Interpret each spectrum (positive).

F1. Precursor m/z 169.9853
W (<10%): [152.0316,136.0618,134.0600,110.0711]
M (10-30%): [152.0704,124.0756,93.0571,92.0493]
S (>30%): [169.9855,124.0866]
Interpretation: No annotation. It comes off at 0.4 min.

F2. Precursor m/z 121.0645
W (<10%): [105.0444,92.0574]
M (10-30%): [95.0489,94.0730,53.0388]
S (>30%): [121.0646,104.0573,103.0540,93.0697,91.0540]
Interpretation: The ion is C8H9O+. (p = 0.98). It comes off at 0.5 min.
Annotated peaks: 53.0388 C4H5+ | 91.0540 C7H7+ | 93.0697 C7H9+ | 95.0489 C6H7O+ | 103.0540 C8H7+ | 121.0646 C8H9O+ precursor

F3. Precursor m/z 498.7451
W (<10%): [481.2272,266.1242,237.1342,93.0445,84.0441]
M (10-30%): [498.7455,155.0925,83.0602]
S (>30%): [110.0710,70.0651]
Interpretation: By mass alone: 155.0925 C6H11N4O+, 110.0710 C5H8N3+, 93.0445 C5H5N2+, 84.0441 C4H6NO+, 83.0602 C4H7N2+, 70.0651 C4H8N+. Commonly read as 110.0710 (histidine immonium), 70.0651 (proline immonium), though other structures fit. It comes off at 0.5 min.

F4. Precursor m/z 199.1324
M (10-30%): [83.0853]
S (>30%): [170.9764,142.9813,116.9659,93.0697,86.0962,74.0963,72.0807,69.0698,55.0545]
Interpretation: By mass alone: 93.0697 C7H9+, 83.0853 C6H11+, 74.0963 C4H12N+, 69.0698 C5H9+, 55.0545 C4H7+. It comes off at 1.0 min.

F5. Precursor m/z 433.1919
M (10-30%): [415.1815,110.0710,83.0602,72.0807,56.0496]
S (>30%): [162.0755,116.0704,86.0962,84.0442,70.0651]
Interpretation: Best ion formula, uncertain: C17H29N4O9+. (p = 0.52). It comes off at 1.1 min.
Annotated peaks: 56.0496 C3H6N+ | 70.0651 C4H8N+ | 72.0807 C4H10N+ | 83.0602 C4H7N2+ | 84.0442 C4H6NO+ | 86.0962 C5H12N+ | 110.0710 C5H8N3+ | 116.0704 C5H10NO2+ | 162.0755 C6H12NO4+ | 415.1815 C17H27N4O8+

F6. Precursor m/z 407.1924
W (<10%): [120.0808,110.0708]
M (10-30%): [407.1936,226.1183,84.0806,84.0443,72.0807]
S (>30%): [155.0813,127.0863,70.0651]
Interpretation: Best ion formula, uncertain: C19H27N4O6+. Another ion of the same compound would help confirm this. (p = 0.76). It comes off at 1.8 min.
Annotated peaks: 70.0651 C4H8N+ | 72.0807 C4H10N+ | 84.0443 C4H6NO+ | 84.0806 C5H10N+ | 110.0708 C5H8N3+ | 120.0808 C8H10N+ | 127.0863 C6H11N2O+ | 155.0813 C7H11N2O2+ | 226.1183 C10H16N3O3+ | 407.1936 C19H27N4O6+ precursor

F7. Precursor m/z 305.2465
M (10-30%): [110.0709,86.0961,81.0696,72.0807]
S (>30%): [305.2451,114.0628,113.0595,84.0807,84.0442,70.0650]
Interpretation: By mass alone: 113.0595 C6H9O2+, 86.0961 C5H12N+, 84.0807 C5H10N+, 84.0442 C4H6NO+, 81.0696 C6H9+, 72.0807 C4H10N+, 70.0650 C4H8N+. Commonly read as 86.0961 (leucine or isoleucine immonium), 84.0807 (lysine or pipecolate immonium), 84.0442 (glutamate or glutamine fragment), though other structures fit. It comes off at 1.9 min.

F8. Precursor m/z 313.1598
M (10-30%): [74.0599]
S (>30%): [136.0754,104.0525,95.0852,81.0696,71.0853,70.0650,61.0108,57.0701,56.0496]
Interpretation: By mass alone: 95.0852 C7H11+, 81.0696 C6H9+, 74.0599 C3H8NO+, 71.0853 C5H11+, 70.0650 C4H8N+, 57.0701 C4H9+, 56.0496 C3H6N+. Commonly read as 70.0650 (proline immonium), though other structures fit. Candidate ion formulas, none certain: C11H25N2O8+ (score 0.45, explains 85%). It comes off at 1.9 min.

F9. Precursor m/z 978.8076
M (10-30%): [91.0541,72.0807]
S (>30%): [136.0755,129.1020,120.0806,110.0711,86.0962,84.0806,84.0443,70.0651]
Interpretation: By mass alone: 136.0755 C8H10NO+, 129.1020 C6H13N2O+, 120.0806 C8H10N+, 110.0711 C5H8N3+, 91.0541 C7H7+, 86.0962 C5H12N+, 84.0806 C5H10N+, 84.0443 C4H6NO+, 72.0807 C4H10N+, 70.0651 C4H8N+. Commonly read as 136.0755 (tyrosine immonium), 120.0806 (phenylalanine immonium), 110.0711 (histidine immonium), though other structures fit. It comes off at 2.5 min.

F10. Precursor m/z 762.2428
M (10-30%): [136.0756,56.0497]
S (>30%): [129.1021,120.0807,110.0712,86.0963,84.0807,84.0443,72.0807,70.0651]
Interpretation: By mass alone: 136.0756 C8H10NO+, 129.1021 C6H13N2O+, 120.0807 C8H10N+, 110.0712 C5H8N3+, 86.0963 C5H12N+, 84.0807 C5H10N+, 84.0443 C4H6NO+, 72.0807 C4H10N+, 70.0651 C4H8N+, 56.0497 C3H6N+. Commonly read as 136.0756 (tyrosine immonium), 120.0807 (phenylalanine immonium), 110.0712 (histidine immonium), though other structures fit. It comes off at 2.5 min.

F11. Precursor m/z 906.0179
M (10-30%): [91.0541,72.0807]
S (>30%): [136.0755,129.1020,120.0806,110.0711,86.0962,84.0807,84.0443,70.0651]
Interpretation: By mass alone: 136.0755 C8H10NO+, 129.1020 C6H13N2O+, 120.0806 C8H10N+, 110.0711 C5H8N3+, 91.0541 C7H7+, 86.0962 C5H12N+, 84.0807 C5H10N+, 84.0443 C4H6NO+, 72.0807 C4H10N+, 70.0651 C4H8N+. Commonly read as 136.0755 (tyrosine immonium), 120.0806 (phenylalanine immonium), 110.0711 (histidine immonium), though other structures fit. It comes off at 2.5 min.

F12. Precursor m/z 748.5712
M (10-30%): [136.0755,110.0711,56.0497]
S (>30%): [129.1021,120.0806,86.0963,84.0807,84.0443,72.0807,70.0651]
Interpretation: By mass alone: 136.0755 C8H10NO+, 129.1021 C6H13N2O+, 120.0806 C8H10N+, 110.0711 C5H8N3+, 86.0963 C5H12N+, 84.0807 C5H10N+, 84.0443 C4H6NO+, 72.0807 C4H10N+, 70.0651 C4H8N+, 56.0497 C3H6N+. Commonly read as 136.0755 (tyrosine immonium), 120.0806 (phenylalanine immonium), 110.0711 (histidine immonium), though other structures fit. It comes off at 2.6 min.

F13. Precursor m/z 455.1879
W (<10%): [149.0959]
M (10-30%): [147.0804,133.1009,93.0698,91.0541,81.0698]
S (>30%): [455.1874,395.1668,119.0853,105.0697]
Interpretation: C20H32NaO10+; most likely C20H32O10 as [M+Na]+. No structure assigned. (p = 0.81). It comes off at 2.8 min.
Annotated peaks: 81.0698 C6H9+ | 91.0541 C7H7+ | 93.0698 C7H9+ | 105.0697 C8H9+ | 119.0853 C9H11+ | 133.1009 C10H13+ | 147.0804 C10H11O+ | 149.0959 C10H13O+ | 395.1668 C18H28NaO8+ | 455.1874 C20H32NaO10+ precursor

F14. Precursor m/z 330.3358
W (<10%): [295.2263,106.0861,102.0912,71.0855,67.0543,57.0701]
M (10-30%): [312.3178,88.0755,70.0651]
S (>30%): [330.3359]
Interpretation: The ion is C20H44NO2+. (p = 1.00). It comes off at 2.9 min.
Annotated peaks: 57.0701 C4H9+ | 67.0543 C5H7+ | 71.0855 C5H11+ | 330.3359 C20H44NO2+ precursor

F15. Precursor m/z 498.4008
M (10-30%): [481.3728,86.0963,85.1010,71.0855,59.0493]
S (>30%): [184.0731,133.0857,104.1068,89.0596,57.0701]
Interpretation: By mass alone: 133.0857 C6H13O3+, 104.1068 C5H14NO+, 89.0596 C4H9O2+, 86.0963 C5H12N+, 85.1010 C6H13+, 71.0855 C5H11+, 59.0493 C3H7O+, 57.0701 C4H9+. Commonly read as 133.0857 (polyethylene glycol unit), 104.1068 (choline), 89.0596 (polyethylene glycol unit), though other structures fit. It comes off at 3.0 min.

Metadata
Organism: Mus musculus
MS platform: Q Exactive
Preparation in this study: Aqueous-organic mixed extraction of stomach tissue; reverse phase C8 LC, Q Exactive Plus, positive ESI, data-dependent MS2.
Material: stomach tissue
Health: Chagas disease (infected)
Time: 12 days
Method: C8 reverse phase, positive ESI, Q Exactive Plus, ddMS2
Stomach position: right
Dataset: Mice GIMap Stomach Positive
